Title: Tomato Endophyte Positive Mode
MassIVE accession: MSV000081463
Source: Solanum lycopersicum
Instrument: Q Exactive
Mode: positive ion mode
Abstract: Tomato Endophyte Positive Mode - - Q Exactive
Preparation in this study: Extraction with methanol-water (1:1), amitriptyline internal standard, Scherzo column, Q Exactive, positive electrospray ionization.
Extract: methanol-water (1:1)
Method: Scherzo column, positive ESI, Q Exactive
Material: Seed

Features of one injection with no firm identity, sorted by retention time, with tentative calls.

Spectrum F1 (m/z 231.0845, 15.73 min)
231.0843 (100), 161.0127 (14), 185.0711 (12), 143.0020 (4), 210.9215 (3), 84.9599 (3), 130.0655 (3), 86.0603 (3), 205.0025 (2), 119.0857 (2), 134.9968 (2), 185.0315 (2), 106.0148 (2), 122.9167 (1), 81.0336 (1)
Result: Reads as inorganic or metal-containing ion. A better scan would help confirm this. (p = 0.78)

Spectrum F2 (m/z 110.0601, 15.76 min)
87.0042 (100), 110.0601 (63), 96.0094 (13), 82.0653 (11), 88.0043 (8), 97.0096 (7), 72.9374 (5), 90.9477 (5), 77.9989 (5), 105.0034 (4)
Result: The ion is C6H8NO+. A better scan would help confirm this. Much of the strong signal is not assigned to this ion.

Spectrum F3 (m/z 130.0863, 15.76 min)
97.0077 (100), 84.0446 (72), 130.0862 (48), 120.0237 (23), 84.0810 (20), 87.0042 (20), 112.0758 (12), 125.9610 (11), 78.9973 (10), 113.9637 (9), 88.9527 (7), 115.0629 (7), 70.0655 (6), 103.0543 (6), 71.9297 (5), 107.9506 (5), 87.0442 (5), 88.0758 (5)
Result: The ion is C6H12NO2+. A better scan would help confirm this.
